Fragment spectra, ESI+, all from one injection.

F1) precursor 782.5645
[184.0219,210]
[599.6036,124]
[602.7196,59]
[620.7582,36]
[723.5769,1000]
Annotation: Ion formula probably C42H82NNaO8P+. A better scan would help confirm this. RT 4603 s.

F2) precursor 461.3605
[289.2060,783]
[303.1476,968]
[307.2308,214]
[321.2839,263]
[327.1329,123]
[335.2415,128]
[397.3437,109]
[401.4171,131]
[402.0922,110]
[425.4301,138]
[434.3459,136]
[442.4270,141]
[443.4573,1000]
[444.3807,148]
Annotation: Ion formula probably C29H49O4+. A better scan would help confirm this. Much of the strong signal is not assigned to this ion. RT 4604 s.

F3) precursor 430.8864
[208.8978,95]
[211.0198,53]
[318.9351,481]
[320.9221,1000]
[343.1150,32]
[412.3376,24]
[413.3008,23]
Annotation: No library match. Candidate ion formulas, none certain: C8H9BrNaO12S+ (score 0.69, explains 53%). The first would be C8H9BrO12S as [M+Na]+. RT 4607 s.

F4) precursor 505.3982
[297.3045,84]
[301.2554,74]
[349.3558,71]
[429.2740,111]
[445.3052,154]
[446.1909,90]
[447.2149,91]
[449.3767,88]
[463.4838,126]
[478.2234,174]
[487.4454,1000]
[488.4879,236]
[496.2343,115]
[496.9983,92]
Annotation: Ion formula probably C30H53N2O4+. A better scan would help confirm this. Much of the strong signal is not assigned to this ion. RT 4608 s.

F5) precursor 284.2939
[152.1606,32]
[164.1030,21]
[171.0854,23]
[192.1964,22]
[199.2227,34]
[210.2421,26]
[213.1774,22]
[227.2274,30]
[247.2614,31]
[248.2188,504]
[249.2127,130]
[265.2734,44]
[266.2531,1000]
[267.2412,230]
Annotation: Ion formula probably C18H38NO+. Much of the strong signal is not assigned to this ion. RT 4610 s.

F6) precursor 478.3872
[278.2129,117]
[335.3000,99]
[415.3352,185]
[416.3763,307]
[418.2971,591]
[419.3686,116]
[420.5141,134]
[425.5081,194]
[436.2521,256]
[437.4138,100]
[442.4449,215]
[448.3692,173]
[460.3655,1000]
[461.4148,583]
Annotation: Ion formula probably C29H52NO4+. A better scan would help confirm this. Much of the strong signal is not assigned to this ion. RT 4611 s.

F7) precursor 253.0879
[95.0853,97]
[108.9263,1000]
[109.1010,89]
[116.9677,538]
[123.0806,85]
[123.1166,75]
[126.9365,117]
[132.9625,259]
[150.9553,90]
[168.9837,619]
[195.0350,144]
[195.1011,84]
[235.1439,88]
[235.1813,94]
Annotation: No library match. Formula: undetermined. By mass alone: 123.1166 C9H15+, 123.0806 C8H11O+, 109.1010 C8H13+, 95.0853 C7H11+. RT 4614 s.

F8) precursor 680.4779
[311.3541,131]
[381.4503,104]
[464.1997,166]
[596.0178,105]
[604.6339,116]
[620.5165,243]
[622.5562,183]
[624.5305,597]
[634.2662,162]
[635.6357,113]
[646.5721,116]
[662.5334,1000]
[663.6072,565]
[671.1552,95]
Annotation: Ion formula probably C42H67NO4P+. Another ion of the same compound would help confirm this. Much of the strong signal is not assigned to this ion. RT 4616 s.

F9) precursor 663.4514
[439.2022,130] C26H32O4P+
[495.2643,1000] C30H40O4P+
[551.3273,650] C34H48O4P+
[607.3895,163] C38H56O4P+ (loss of C4H8)
Annotation: [M+H]+ of C42H63O4P, probably Tris(2,4-di-tert-butylphenyl)phosphate, CC(C)(C)c1ccc(OP(=O)(Oc2ccc(C(C)(C)C)cc2C(C)(C)C)Oc2ccc(C(C)(C)C)cc2C(C)(C)C)c(C(C)(C)C)c1. Class: Organic phosphoric acids and derivatives. Estimated probability 0.80. RT 4619 s.
Ranked candidates for C42H63O4P [M+H]+: Tris(2,4-di-tert-butylphenyl)phosphate, CC(C)(C)c1ccc(OP(=O)(Oc2ccc(C(C)(C)C)cc2C(C)(C)C)Oc2ccc(C(C)(C)C)cc2C(C)(C)C)c(C(C)(C)C)c1, p=0.80 | tris(3,5-ditert-butylphenyl) phosphate, CC(C)(C)c1cc(OP(=O)(Oc2cc(C(C)(C)C)cc(C(C)(C)C)c2)Oc2cc(C(C)(C)C)cc(C(C)(C)C)c2)cc(C(C)(C)C)c1, p=0.04 | something else, p=0.16

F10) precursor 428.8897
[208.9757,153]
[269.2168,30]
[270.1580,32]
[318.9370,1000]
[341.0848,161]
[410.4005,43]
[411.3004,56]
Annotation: Ion formula C9H16Cl6O4P+; adduct and structure open. A better scan would help confirm this. Much of the strong signal is not assigned to this ion. RT 4623 s.

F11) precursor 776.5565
[385.2961,335] C25H39NO2+•
[390.3770,22]
[392.3266,1000] C21H47NO3P+
[591.4998,29]
[635.5537,44]
[678.6243,44]
[733.5884,127]
[755.8754,20]
[758.7163,274]
[759.6459,32]
Annotation: Ion formula probably C45H79NO7P+. A better scan would help confirm this. Estimated probability 0.70. RT 4630 s.

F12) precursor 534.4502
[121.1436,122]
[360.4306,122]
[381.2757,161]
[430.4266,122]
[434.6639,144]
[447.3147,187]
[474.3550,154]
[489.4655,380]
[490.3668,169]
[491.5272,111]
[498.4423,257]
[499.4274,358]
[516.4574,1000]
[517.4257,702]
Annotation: Ion formula probably C33H60NO4+. RT 4632 s.

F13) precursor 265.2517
[95.0854,200] C7H11+
[97.1011,217] C7H13+
[109.1010,165] C8H13+
[111.0803,93] C7H11O+
[111.1167,125] C8H15+
[121.1010,131] C9H13+
[123.1166,86] C9H15+
[135.1166,161] C10H15+
[149.1321,116] C11H17+
[222.9762,377]
[223.9775,336]
[224.9784,193]
[247.2416,256] C18H31+ (loss of H2O)
[265.2514,1000] C18H33O+ precursor
Annotation: Ion formula C18H33O+; adduct and structure open. Class: Fatty Acyls. Estimated probability 1.00. RT 4632 s.

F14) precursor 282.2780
[95.0854,108] C7H11+
[97.1011,165] C7H13+
[109.1010,87] C8H13+
[111.1167,112] C8H15+
[114.0912,112] C6H12NO+
[121.1010,87] C9H13+
[128.1068,98] C7H14NO+
[135.1166,133] C10H15+
[142.1224,73] C8H16NO+
[149.1323,121] C11H17+
[163.1478,71]
[247.2416,368] C18H31+ (loss of H2O + NH3)
[265.2521,312] C18H33O+ (loss of NH3)
[282.2787,1000] C18H36NO+ precursor
Annotation: A weak lead: FA 18:1 amide, C18H35NO, [M+H]+. Estimated probability 0.53. RT 4635 s.

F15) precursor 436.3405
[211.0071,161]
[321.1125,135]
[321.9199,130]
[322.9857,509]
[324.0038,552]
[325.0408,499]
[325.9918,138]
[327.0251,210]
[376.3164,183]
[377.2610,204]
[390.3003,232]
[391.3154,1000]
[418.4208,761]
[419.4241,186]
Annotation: Ion formula probably C26H46NO4+. Much of the strong signal is not assigned to this ion. RT 4638 s.

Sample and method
Species: Mus musculus
Instrument: LTQ Orbitrap Velos
Treatment: mock (PBS)
Extract: MPLEx chloroform/methanol, lipid phase
Method: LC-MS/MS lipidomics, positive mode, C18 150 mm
Strain: C57BL/6J
Material: brain cortex
Time: 6 days
Study: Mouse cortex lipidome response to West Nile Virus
